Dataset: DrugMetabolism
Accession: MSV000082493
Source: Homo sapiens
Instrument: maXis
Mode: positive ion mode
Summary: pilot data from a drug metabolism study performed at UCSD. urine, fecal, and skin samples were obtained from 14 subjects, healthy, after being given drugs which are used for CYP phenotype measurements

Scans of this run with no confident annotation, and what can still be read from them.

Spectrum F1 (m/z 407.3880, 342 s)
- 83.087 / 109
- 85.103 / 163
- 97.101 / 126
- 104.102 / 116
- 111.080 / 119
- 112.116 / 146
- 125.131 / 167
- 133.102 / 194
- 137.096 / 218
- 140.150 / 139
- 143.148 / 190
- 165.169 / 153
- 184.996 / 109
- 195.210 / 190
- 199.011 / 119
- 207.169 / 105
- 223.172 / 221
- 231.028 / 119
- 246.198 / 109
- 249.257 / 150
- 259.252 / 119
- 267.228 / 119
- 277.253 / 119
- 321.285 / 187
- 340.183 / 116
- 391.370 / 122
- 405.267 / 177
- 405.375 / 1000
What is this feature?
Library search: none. Formula: undetermined. By mass alone: 137.096 C9H13O+, 97.101 C7H13+.

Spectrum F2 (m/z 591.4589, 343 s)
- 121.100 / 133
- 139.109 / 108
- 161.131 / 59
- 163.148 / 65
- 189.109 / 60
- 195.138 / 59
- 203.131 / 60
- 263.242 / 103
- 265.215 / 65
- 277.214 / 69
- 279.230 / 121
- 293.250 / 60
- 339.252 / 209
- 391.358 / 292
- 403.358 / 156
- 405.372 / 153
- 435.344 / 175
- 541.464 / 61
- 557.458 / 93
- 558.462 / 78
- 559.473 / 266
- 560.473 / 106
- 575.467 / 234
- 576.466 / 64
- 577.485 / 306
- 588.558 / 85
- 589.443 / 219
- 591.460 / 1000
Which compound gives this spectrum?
Ion formula probably C36H63O6+. A better scan would help confirm this.

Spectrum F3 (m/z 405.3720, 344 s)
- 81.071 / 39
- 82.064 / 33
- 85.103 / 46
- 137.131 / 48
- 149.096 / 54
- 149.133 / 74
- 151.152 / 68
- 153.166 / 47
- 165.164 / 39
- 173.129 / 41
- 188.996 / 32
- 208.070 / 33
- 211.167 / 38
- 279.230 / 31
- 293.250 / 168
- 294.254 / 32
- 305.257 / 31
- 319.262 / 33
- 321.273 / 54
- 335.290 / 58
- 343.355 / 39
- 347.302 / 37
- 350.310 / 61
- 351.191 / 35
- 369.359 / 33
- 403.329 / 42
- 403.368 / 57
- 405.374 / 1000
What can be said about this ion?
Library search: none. Formula: undetermined. By mass alone: 149.096 C10H13O+, 82.064 C5H8N+.

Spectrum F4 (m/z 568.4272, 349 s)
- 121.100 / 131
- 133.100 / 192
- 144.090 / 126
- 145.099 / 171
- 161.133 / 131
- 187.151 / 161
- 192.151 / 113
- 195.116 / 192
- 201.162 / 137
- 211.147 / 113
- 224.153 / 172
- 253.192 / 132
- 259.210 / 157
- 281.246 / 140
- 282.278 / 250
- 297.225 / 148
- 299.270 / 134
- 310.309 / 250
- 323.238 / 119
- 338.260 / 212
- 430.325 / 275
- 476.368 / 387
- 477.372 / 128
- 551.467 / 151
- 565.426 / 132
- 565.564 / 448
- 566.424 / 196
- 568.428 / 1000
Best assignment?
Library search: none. Formula: undetermined. By mass alone: 161.133 C12H17+.

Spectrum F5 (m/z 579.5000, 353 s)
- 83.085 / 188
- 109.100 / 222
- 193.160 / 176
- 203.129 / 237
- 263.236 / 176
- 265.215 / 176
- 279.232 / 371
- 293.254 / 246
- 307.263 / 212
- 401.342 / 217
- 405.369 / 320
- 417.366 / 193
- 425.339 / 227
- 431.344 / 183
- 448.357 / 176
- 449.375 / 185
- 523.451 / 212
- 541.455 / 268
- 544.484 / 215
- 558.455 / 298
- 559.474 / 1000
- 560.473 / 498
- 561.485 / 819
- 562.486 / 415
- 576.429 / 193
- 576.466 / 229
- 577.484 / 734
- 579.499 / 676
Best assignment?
Ion formula probably C36H67O5+. A better scan would help confirm this.

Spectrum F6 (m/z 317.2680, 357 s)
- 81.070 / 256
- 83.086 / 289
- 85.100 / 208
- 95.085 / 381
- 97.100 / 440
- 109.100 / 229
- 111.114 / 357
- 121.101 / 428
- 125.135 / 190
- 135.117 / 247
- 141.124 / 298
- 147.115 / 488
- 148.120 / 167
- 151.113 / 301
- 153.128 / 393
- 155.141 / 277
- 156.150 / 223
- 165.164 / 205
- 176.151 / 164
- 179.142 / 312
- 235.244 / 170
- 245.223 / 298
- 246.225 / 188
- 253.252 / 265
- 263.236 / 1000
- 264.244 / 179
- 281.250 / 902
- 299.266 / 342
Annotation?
Assigned ions: 263.236 C18H31O+, 153.128 C10H17O+, 121.101 C9H13+, 97.100 C7H13+. Ion formula C18H37O4+; adduct and structure open.

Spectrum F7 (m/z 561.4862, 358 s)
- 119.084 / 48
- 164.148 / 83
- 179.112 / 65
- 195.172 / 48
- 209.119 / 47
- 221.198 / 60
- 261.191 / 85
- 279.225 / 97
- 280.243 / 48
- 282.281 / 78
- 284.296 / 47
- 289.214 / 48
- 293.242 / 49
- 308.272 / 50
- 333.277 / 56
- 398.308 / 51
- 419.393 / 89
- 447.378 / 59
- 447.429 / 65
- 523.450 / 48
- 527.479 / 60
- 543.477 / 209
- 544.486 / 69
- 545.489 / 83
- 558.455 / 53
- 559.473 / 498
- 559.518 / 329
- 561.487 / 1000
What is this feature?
Assigned ions: 543.477 C36H63O3+, 333.277 C22H37O2+, 119.084 C9H11+. Ion formula probably C36H65O4+.

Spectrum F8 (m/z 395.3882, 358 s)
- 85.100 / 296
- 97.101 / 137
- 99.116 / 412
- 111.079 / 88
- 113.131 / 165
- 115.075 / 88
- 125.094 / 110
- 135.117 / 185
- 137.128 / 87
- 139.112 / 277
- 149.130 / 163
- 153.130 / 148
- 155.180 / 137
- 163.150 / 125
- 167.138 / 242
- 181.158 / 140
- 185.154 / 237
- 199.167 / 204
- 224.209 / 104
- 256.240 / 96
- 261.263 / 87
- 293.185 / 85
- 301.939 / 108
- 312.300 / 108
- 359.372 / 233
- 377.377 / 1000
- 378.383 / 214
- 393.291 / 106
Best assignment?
Assigned ions: 377.377 C26H49O+, 139.112 C9H15O+, 99.116 C7H15+, 85.100 C6H13+. Ion formula probably C26H51O2+. Confidence 0.84.

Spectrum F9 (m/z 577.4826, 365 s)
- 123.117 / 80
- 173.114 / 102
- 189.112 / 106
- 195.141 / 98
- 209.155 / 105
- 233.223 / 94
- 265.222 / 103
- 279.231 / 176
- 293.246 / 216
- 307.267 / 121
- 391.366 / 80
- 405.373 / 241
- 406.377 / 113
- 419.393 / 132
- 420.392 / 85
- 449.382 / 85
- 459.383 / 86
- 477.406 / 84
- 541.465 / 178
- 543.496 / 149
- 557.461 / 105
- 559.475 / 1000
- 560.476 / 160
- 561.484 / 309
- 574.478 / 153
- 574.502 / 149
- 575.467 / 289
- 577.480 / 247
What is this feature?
Peaks explained: 405.373 C27H49O2+, 293.246 C19H33O2+, 279.231 C18H31O2+, 189.112 C9H17O4+. Ion formula probably C36H65O5+.

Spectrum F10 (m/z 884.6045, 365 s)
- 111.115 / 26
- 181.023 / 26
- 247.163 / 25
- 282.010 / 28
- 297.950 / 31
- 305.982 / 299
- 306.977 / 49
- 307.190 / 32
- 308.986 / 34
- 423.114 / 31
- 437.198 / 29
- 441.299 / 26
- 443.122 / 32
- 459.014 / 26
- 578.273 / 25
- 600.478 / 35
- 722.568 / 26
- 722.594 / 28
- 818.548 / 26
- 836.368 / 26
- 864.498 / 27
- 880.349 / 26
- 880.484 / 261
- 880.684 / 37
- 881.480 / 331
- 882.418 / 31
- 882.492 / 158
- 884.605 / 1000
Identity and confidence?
Ion formula probably C46H87NNaO13+. A better scan would help confirm this.

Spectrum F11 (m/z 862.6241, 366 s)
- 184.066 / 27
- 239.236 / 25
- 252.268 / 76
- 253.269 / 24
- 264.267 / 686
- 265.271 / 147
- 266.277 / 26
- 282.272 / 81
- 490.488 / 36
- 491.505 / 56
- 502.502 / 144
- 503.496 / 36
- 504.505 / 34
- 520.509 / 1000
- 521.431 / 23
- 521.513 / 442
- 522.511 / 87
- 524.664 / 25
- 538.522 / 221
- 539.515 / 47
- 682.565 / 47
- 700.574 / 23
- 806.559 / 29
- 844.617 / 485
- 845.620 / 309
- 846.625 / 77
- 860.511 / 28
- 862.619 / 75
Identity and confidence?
Fragment formulas: 520.509 C34H66NO2+, 264.267 C18H34N+, 252.268 C17H34N+. A weak lead: Hex2Cer 34:1;O2, C46H87NO13, [M+H]+. Confidence 0.60.

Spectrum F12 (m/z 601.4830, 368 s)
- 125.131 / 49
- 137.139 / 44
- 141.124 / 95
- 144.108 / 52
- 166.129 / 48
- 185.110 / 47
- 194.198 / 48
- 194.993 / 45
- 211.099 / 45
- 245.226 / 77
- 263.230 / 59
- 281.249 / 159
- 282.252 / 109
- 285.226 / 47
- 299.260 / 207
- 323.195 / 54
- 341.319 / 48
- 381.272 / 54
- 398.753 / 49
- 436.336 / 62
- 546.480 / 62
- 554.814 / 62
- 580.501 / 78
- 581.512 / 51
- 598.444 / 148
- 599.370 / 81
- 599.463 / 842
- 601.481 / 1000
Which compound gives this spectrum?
Assigned ions: 245.226 C18H29+, 125.131 C9H17+. Ion formula probably C38H65O5+.

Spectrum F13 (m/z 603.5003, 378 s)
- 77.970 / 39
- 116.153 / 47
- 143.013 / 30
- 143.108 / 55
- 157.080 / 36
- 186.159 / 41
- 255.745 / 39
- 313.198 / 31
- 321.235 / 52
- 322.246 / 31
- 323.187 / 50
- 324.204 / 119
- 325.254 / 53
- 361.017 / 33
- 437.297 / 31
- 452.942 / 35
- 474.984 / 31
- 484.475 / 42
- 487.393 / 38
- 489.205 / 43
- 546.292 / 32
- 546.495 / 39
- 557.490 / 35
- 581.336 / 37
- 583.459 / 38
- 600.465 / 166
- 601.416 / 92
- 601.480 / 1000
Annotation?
Ion formula probably C38H67O5+. A better scan would help confirm this.

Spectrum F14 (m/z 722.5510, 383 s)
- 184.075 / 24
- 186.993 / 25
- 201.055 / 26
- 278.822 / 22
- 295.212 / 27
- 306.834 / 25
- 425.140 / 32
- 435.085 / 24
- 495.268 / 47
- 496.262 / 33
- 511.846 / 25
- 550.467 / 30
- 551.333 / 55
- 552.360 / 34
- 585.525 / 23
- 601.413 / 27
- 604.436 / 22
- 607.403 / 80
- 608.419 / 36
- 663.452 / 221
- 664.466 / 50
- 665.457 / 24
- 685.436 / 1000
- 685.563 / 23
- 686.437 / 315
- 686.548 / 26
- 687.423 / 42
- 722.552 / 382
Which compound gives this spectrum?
Ion formula C40H77NNaO8+; adduct and structure open. Another ion of the same compound would help confirm this. Some main peaks are unassigned, so the spectrum may be mixed.

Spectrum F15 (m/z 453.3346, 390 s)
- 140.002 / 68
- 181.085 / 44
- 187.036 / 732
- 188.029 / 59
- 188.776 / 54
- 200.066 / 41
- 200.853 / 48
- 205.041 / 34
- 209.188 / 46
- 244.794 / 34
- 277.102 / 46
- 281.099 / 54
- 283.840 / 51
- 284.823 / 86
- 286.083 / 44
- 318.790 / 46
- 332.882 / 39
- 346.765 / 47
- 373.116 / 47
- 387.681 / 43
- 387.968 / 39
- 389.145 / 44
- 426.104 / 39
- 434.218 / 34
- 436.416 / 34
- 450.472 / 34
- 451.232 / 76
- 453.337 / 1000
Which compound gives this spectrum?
Ion formula probably C30H45O3+. A better scan would help confirm this.
